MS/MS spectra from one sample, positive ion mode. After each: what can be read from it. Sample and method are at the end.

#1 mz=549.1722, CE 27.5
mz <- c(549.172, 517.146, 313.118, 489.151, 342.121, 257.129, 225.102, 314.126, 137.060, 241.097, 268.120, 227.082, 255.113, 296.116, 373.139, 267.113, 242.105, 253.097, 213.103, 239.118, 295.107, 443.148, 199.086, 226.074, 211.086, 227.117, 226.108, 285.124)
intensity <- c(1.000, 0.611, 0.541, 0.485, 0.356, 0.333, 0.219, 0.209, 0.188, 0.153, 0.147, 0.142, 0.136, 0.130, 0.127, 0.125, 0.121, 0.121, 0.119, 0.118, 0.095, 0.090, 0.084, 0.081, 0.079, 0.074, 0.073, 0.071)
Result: Neutral losses: CH4O to 517.146, C2H4O2 to 489.151, C6H8O6 to 373.139. Fragments with one fitting formula: 137.060 C8H9O2+. Candidate ion formulas, none certain: C25H29N2O12+ (100% of fragment height). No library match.

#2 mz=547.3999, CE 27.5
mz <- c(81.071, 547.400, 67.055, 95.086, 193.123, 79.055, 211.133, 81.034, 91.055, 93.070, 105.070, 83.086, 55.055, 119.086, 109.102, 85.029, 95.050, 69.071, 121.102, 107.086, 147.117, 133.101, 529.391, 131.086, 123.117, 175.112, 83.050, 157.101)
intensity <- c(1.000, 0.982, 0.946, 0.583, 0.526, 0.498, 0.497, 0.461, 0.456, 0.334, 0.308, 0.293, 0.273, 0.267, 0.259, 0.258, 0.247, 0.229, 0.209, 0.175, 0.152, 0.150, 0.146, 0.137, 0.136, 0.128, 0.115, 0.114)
ion <- c("C6H9+", "C33H55O6+ precursor", "C5H7+", "C7H11+", "C12H17O2+", "C6H7+", "C12H19O3+", "C5H5O+", "C7H7+", "C7H9+", "C8H9+", "C6H11+", "C4H7+", "C9H11+", "C8H13+", "C4H5O2+", "C6H7O+", "C5H9+", "C9H13+", "C8H11+", "C11H15+", "C10H13+", "C33H53O5+ loss of H2O", "C10H11+", "C9H15+", "C12H15O+", "C5H7O+", "C12H13+")
Result: Best ion formula, uncertain: C33H55O6+.

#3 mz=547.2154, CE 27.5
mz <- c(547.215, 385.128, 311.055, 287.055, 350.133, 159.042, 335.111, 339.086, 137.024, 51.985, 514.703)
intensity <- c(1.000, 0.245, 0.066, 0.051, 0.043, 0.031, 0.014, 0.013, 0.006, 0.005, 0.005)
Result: Best ion formula, uncertain: C26H36NaO11+.

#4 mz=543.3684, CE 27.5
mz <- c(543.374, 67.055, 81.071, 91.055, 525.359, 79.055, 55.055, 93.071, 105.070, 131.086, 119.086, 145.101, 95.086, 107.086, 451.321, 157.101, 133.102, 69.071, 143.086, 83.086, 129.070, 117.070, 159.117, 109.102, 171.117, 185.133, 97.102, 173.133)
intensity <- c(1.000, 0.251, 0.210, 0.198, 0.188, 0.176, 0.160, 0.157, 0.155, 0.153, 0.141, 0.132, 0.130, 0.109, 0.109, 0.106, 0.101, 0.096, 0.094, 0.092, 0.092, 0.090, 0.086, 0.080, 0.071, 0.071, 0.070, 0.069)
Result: Neutral losses: H2O to 525.359. Fragments with one fitting formula: 173.133 C13H17+, 171.117 C13H15+, 159.117 C12H15+, 157.101 C12H13+, 145.101 C11H13+, 143.086 C11H11+, 133.102 C10H13+, 131.086 C10H11+, 129.070 C10H9+, 119.086 C9H11+, 117.070 C9H9+, 109.102 C8H13+, 107.086 C8H11+, 105.070 C8H9+, 97.102 C7H13+, 95.086 C7H11+, 93.071 C7H9+, 91.055 C7H7+. Often a marker: 91.055 (benzyl or tropylium); isomers are possible. Formula: undetermined. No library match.

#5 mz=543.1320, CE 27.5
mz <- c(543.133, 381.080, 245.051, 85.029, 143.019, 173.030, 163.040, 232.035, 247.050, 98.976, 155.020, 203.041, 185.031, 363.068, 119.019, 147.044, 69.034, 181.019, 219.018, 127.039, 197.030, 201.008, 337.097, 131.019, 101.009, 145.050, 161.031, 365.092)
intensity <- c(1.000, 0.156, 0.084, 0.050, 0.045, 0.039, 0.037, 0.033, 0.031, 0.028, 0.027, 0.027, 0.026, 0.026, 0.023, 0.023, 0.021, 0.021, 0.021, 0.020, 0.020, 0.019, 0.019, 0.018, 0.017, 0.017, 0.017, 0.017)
ion <- c("C21H28NaO15+ precursor", "C15H18NaO10+ loss of C6H10O5", "C6H13O10+", "C4H5O2+", "C2H7O7+", "C3H9O8+", "C9H7O3+", "C10H9NaO5+•", NA, NA, "C3H7O7+", "C4H11O9+", NA, "C15H16NaO9+ loss of C6H12O6", NA, "C9H7O2+", "C4H5O+", NA, NA, "C6H7O3+", "C5H9O8+", NA, "C9H21O13+", NA, NA, "C6H9O4+", NA, "C10H21O14+ loss of C11H7NaO")
Result: Best ion formula, uncertain: C21H28NaO15+.

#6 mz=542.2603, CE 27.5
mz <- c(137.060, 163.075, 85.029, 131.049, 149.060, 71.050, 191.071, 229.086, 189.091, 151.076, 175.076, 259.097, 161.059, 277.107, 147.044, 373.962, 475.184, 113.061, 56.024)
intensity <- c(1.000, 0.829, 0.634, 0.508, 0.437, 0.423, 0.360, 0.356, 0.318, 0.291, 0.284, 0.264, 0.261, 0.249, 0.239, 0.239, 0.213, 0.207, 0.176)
ion <- c("C8H9O2+", "C10H11O2+", "C4H5O2+", "C9H7O+", "C9H9O2+", "C4H7O+", "C11H11O3+", "C14H13O3+", "C12H13O2+", "C9H11O2+", "C11H11O2+", "C15H15O4+", "C10H9O2+", "C15H17O5+", "C9H7O2+", NA, NA, "C6H9O2+", NA)
Result: Likely formula C26H36O11 ([M+NH4]+, ion C26H40NO11+).
Ranked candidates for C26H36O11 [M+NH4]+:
0.34 Secoisolariciresinol monoglucoside, COc1cc(CC(CO)C(COC2OC(CO)C(O)C(O)C2O)Cc2ccc(O)c(OC)c2)ccc1O
0.03 COc1cc(CCC(OC2OC(CO)C(O)C(O)C2O)C(O)CCCc2ccc(O)c(O)c2)ccc1O
0.03 COc1cc(C(O)C(CO)Oc2ccc(CCCO)cc2CO)ccc1OC1OC(C)C(O)C(O)C1O
0.60 other

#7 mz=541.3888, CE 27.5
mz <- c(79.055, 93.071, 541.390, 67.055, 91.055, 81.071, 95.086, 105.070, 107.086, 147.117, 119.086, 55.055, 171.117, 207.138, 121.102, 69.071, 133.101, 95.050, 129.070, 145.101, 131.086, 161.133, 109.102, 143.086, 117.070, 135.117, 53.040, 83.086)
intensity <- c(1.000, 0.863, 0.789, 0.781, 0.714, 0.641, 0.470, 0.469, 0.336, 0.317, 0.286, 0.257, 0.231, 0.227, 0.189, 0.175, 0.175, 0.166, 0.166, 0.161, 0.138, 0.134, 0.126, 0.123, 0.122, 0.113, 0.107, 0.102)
ion <- c("C6H7+", "C7H9+", "C34H53O5+ precursor", "C5H7+", "C7H7+", "C6H9+", "C7H11+", "C8H9+", "C8H11+", "C11H15+", "C9H11+", "C4H7+", "C13H15+", "C13H19O2+", "C9H13+", "C5H9+", "C10H13+", "C6H7O+", "C10H9+", "C11H13+", "C10H11+", "C12H17+", "C8H13+", "C11H11+", "C9H9+", "C10H15+", "C4H5+", "C6H11+")
Result: Best ion formula, uncertain: C34H53O5+.

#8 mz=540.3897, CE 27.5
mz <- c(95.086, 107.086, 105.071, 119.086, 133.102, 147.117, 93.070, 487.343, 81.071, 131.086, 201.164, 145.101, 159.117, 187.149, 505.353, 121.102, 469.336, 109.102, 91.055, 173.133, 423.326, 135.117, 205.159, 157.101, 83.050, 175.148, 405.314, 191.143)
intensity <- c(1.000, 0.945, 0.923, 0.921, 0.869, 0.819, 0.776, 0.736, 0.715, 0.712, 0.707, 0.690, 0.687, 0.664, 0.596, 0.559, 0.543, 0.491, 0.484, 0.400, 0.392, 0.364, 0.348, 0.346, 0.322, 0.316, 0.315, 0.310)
ion <- c("C7H11+", "C8H11+", "C8H9+", "C9H11+", "C10H13+", "C11H15+", "C7H9+", "C30H47O5+ loss of 2 H2O + NH3", "C6H9+", "C10H11+", "C15H21+", "C11H13+", "C12H15+", "C14H19+", "C30H49O6+ loss of H2O + NH3", "C9H13+", NA, "C8H13+", "C7H7+", "C13H17+", "C29H43O2+ loss of CH11NO5", "C10H15+", "C14H21O+", "C12H13+", "C5H7O+", "C13H19+", NA, "C13H19O+")
Result: Likely formula C30H50O7 ([M+NH4]+, ion C30H54NO7+).

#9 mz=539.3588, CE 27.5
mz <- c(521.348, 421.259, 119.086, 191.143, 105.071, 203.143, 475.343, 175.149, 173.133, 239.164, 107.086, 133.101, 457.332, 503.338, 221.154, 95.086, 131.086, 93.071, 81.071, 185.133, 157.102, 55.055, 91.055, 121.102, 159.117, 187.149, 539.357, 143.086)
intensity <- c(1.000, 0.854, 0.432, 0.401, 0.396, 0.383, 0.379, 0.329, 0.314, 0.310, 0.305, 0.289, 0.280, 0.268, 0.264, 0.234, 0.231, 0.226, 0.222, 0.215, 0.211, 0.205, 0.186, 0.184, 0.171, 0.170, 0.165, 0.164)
ion <- c("C30H49O7+ loss of H2O", "C24H37O6+ loss of C6H14O2", "C9H11+", "C13H19O+", "C8H9+", "C14H19O+", "C29H47O5+ loss of CH2O2 + H2O", "C13H19+", "C13H17+", "C14H23O3+", "C8H11+", "C10H13+", "C29H45O4+ loss of CH6O4", "C30H47O6+ loss of 2 H2O", "C14H21O2+", "C7H11+", "C10H11+", "C7H9+", "C6H9+", "C14H17+", "C12H13+", "C4H7+", "C7H7+", "C9H13+", "C12H15+", "C14H19+", "C30H51O8+ precursor", "C11H11+")
Result: Likely formula C30H50O8 ([M+H]+, ion C30H51O8+).

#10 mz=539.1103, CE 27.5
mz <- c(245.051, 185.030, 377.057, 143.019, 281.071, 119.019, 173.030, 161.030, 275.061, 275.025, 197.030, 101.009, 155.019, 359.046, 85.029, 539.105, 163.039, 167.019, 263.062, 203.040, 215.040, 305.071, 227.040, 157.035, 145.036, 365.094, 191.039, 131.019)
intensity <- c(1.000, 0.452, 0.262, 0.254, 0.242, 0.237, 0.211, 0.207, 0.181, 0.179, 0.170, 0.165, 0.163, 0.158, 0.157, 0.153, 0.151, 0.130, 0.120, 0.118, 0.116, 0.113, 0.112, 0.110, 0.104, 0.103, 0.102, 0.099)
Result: Fragments with one fitting formula: 85.029 C4H5O2+. Formula: undetermined. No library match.

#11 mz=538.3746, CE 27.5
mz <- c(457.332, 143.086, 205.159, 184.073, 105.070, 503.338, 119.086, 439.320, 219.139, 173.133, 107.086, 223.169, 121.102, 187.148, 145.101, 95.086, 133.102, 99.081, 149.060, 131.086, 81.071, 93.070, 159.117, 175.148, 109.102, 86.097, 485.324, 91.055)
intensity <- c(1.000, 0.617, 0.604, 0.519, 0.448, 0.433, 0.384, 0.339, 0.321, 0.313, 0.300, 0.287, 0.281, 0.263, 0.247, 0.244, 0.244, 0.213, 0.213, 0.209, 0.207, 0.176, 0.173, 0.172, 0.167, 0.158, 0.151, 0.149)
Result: Neutral losses: H2O + NH3 to 503.338. Candidate ion formulas, none certain: C30H52NO7+ (95% of fragment height). If C30H52NO7+: fragment formulas: 503.338 C30H47O6+, 457.332 C29H45O4+, 439.320 C29H43O3+, 223.169 C14H23O2+, 205.159 C14H21O+, 187.148 C14H19+, 175.148 C13H19+, 173.133 C13H17+, 159.117 C12H15+, 149.060 C9H9O2+, 145.101 C11H13+, 143.086 C11H11+, 133.102 C10H13+, 131.086 C10H11+, 121.102 C9H13+, 119.086 C9H11+, 109.102 C8H13+, 107.086 C8H11+, 105.070 C8H9+, 99.081 C6H11O+, 95.086 C7H11+, 93.070 C7H9+, 91.055 C7H7+, 86.097 C5H12N+, 81.071 C6H9+. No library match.

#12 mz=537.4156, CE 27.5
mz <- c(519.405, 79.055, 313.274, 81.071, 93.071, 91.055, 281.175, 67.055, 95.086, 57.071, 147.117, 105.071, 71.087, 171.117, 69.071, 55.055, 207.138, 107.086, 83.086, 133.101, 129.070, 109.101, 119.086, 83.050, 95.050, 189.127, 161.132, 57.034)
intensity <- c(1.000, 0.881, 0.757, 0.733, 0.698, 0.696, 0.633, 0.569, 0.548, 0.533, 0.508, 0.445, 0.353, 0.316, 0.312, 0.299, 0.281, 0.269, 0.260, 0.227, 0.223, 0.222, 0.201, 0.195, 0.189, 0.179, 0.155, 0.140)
ion <- c("C32H55O5+ loss of H2O", "C6H7+", "C19H37O3+", "C6H9+", "C7H9+", "C7H7+", "C16H25O4+", "C5H7+", "C7H11+", "C4H9+", "C11H15+", "C8H9+", "C5H11+", "C13H15+", "C5H9+", "C4H7+", "C13H19O2+", "C8H11+", "C6H11+", "C10H13+", "C10H9+", "C8H13+", "C9H11+", "C5H7O+", "C6H7O+", "C13H17O+", "C12H17+", "C3H5O+")
Result: Best ion formula, uncertain: C32H57O6+.

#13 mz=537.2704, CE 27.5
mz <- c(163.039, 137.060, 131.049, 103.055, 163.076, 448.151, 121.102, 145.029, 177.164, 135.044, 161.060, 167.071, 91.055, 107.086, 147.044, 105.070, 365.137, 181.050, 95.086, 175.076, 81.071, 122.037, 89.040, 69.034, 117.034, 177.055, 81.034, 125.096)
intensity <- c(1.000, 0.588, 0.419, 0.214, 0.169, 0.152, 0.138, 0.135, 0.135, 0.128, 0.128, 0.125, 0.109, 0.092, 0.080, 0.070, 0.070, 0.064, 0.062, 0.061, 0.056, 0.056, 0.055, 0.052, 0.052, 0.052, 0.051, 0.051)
ion <- c("C9H7O3+", "C8H9O2+", "C9H7O+", "C8H7+", "C10H11O2+", NA, "C9H13+", "C9H5O2+", "C13H21+", "C8H7O2+", "C10H9O2+", "C9H11O3+", "C7H7+", "C8H11+", "C9H7O2+", "C8H9+", NA, "C9H9O4+", "C7H11+", "C11H11O2+", "C6H9+", NA, "C7H5+", "C4H5O+", "C8H5O+", "C10H9O3+", "C5H5O+", "C8H13O+")
Result: Best ion formula, uncertain: C28H41O10+.

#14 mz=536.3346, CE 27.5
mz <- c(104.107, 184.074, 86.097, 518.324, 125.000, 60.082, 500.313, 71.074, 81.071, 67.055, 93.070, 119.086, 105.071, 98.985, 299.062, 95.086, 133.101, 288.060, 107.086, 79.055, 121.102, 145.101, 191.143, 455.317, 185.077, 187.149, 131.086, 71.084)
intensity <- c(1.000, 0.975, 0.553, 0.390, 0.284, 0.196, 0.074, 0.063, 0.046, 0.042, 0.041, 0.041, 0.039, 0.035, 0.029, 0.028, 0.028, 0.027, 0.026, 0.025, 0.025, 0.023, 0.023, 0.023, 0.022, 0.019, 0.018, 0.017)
ion <- c("C5H14NO+", "C5H15NO4P+", "C5H12N+", "C26H49NO7P+ loss of H2O", "C2H6O4P+", "C3H10N+", "C26H47NO6P+ loss of 2 H2O", NA, "C6H9+", "C5H7+", "C7H9+", "C9H11+", NA, NA, NA, NA, NA, NA, NA, NA, NA, NA, NA, NA, NA, NA, NA, NA)
Result: Tentatively the lipid LPC 18:2;O (C26H50NO8P, [M+H]+).

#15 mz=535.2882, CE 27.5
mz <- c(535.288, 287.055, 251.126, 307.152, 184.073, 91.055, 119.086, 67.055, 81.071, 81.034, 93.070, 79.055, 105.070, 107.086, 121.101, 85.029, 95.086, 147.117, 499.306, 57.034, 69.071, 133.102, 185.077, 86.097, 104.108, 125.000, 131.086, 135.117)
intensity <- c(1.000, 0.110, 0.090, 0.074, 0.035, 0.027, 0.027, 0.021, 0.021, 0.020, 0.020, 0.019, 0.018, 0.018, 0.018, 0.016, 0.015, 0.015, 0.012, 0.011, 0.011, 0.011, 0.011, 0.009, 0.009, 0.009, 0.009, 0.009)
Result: Fragments with one fitting formula: 147.117 C11H15+, 135.117 C10H15+, 133.102 C10H13+, 131.086 C10H11+, 121.101 C9H13+, 119.086 C9H11+, 107.086 C8H11+, 105.070 C8H9+, 95.086 C7H11+, 93.070 C7H9+, 91.055 C7H7+, 86.097 C5H12N+, 85.029 C4H5O2+, 81.071 C6H9+, 81.034 C5H5O+. Often a marker: 91.055 (benzyl or tropylium); isomers are possible. Candidate ion formulas, none certain: C27H44NaO9+ (85% of fragment height). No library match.

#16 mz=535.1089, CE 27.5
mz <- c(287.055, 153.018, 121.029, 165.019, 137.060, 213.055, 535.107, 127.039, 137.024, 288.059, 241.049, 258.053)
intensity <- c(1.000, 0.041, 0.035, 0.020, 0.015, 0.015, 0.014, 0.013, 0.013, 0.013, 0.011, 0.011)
ion <- c("C15H11O6+", "C7H5O4+", NA, NA, NA, NA, "C24H23O14+ precursor", NA, NA, NA, NA, NA)
Result: [M+H]+ of C24H22O14; probably UNII-Y21Y84KXUM, O=C(O)CC(=O)OCC1OC(Oc2c(-c3ccc(O)cc3)oc3cc(O)cc(O)c3c2=O)C(O)C(O)C1O or a near isomer. Likely class: Flavonoids.
Ranked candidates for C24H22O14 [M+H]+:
0.72 UNII-Y21Y84KXUM, O=C(O)CC(=O)OCC1OC(Oc2c(-c3ccc(O)cc3)oc3cc(O)cc(O)c3c2=O)C(O)C(O)C1O
0.28 other

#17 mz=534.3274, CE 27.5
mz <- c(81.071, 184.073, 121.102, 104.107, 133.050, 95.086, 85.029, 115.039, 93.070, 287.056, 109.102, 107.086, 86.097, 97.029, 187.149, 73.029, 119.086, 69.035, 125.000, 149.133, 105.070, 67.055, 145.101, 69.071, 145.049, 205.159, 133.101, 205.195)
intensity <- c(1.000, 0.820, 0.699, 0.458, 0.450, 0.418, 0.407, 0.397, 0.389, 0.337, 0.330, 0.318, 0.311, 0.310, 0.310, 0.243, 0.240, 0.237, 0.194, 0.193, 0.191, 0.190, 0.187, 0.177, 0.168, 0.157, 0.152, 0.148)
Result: Fragments with one fitting formula: 149.133 C11H17+, 145.101 C11H13+, 133.101 C10H13+, 133.050 C5H9O4+, 121.102 C9H13+, 119.086 C9H11+, 115.039 C5H7O3+, 109.102 C8H13+, 107.086 C8H11+, 105.070 C8H9+, 104.107 C5H14NO+, 97.029 C5H5O2+, 95.086 C7H11+, 93.070 C7H9+, 86.097 C5H12N+, 85.029 C4H5O2+, 67.055 C5H7+. Often a marker: 104.107 (choline); isomers are possible. Formula: undetermined. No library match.

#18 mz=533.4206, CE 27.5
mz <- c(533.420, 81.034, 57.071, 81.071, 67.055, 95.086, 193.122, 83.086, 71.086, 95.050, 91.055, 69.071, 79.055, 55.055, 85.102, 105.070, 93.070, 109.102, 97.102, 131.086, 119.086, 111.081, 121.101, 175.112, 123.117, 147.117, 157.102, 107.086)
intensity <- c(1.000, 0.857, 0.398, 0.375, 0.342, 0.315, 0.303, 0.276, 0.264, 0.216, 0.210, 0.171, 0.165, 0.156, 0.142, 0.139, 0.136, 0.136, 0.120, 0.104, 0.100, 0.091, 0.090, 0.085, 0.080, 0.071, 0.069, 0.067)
ion <- c("C33H57O5+ precursor", "C5H5O+", "C4H9+", "C6H9+", "C5H7+", "C7H11+", "C12H17O2+", "C6H11+", "C5H11+", "C6H7O+", "C7H7+", "C5H9+", "C6H7+", "C4H7+", "C6H13+", "C8H9+", "C7H9+", "C8H13+", "C7H13+", "C10H11+", "C9H11+", "C7H11O+", "C9H13+", "C12H15O+", "C9H15+", "C11H15+", "C12H13+", "C8H11+")
Result: Best ion formula, uncertain: C33H57O5+.

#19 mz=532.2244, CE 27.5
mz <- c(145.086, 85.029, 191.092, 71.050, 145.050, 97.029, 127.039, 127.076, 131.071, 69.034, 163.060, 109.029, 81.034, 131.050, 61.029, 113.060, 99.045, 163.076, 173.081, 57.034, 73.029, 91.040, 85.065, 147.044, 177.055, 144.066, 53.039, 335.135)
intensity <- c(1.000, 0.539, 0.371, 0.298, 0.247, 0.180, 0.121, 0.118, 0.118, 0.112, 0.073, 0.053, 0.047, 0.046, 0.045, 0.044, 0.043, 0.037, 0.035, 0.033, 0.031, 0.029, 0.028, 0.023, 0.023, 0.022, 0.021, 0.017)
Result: Fragments with one fitting formula: 163.060 C6H11O5+, 145.086 C7H13O3+, 145.050 C6H9O4+, 131.071 C6H11O3+, 127.076 C7H11O2+, 127.039 C6H7O3+, 109.029 C6H5O2+, 97.029 C5H5O2+. Formula: undetermined. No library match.

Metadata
Organism listed for the study: Rosa multiflora
Instrument: Q Exactive
Data set: Reference metabolome of Rosa multiflora, several tissues, redundant spectra removed
